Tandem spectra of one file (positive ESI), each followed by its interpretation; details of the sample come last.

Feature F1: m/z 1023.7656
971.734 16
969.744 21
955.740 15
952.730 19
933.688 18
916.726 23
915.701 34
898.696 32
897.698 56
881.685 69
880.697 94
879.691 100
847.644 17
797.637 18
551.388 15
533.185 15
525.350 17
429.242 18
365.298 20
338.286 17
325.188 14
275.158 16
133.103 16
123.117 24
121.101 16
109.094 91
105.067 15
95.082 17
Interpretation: By mass alone: 123.117 C9H15+, 121.101 C9H13+. Observed at 1289 s.

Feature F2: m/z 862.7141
847.698 39
846.698 77
768.742 35
692.874 32
515.109 38
485.326 62
478.187 35
458.107 37
445.336 45
444.173 35
442.253 37
441.353 100
435.295 35 (C22H43O8+)
428.166 32
423.285 32 (C28H39O3+)
388.320 36 (C25H42NO2+)
370.326 33 (C22H44NO3+)
369.302 47
366.083 38
365.261 32
323.177 32 (C25H23+)
321.221 42 (C23H29O+)
298.253 35 (C21H32N+)
281.105 31
267.109 43
256.232 34
250.142 44 (C14H20NO3+)
133.056 45
Interpretation: C52H96NO8+; most likely C26H46O4 as [2M+NH4]+. No structure assigned. Another ion of the same compound would help confirm this. Estimated probability 0.72. Observed at 1260 s.

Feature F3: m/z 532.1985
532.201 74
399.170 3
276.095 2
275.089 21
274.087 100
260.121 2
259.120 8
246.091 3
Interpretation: Candidate ion formulas, none certain: C30H30NO8+ (96% of fragment height). Observed at 1287 s.

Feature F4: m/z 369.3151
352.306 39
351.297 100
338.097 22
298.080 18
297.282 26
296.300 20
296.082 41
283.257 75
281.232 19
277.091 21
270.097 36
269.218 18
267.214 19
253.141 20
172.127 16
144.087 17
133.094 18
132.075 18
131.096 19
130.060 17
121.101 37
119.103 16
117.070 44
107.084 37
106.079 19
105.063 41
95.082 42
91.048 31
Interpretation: Tentative composition C26H41O+. Another ion of the same compound would help confirm this. Some main peaks are unassigned, so the spectrum may be mixed. Observed at 1259 s.

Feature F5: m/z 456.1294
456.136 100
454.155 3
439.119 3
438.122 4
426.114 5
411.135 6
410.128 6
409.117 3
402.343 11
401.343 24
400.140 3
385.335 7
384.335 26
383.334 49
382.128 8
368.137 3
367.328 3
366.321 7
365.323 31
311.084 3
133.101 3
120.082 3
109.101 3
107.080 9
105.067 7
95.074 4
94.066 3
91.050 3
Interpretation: Precursor loses CH2O to 426.114, C2H2O3 to 382.128. By mass alone: 109.101 C8H13+, 94.066 C6H8N+. Observed at 1277 s.

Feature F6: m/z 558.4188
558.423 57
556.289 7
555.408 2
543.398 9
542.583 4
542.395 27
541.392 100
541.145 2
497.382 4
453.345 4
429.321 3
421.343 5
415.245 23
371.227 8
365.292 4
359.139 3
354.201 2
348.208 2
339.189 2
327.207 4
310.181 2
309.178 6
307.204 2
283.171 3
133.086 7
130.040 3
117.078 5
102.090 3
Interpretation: Precursor loses NH3 to 541.392. Observed at 1297 s.

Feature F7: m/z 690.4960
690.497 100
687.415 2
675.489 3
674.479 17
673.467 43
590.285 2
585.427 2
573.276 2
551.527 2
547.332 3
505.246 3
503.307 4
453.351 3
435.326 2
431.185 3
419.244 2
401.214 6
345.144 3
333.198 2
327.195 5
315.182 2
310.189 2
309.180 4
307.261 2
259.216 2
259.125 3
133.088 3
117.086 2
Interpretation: Precursor loses NH3 to 673.467. Candidate ion formulas, none certain: C46H64N3O2+ (80% of fragment height). Observed at 1286 s.

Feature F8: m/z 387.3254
385.334 6
371.196 31
370.317 37
369.314 100 (C26H41O+ loss of H2O)
369.096 4
368.431 5
354.066 9
352.303 26
351.304 41 (C26H39+ loss of 2 H2O)
326.214 5
324.253 5
315.133 9
310.109 5
298.244 5
297.258 9 (C22H33+ loss of C4H10O2)
293.080 6
281.227 5
277.200 4
255.078 5
171.115 5 (C13H15+)
145.069 5
121.105 5
119.079 12
117.067 5
116.062 4
113.091 4
105.075 9
95.084 9 (C7H11+)
Interpretation: C26H43O2+; most likely C26H42O2 as [M+H]+. No structure assigned. Estimated probability 0.71. Observed at 1259 s.

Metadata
Source: Bacteria (unidentified marine isolate)
Mass spectrometer: micrOTOF-Q II
Preparation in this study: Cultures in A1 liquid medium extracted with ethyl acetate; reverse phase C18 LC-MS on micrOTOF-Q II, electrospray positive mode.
Insecticidal activity class: C
Extract: ethyl acetate
Material: bacterial culture extract
Method: C18 reverse phase, ESI positive, micrOTOF-Q II
Medium: A1 liquid medium
Project: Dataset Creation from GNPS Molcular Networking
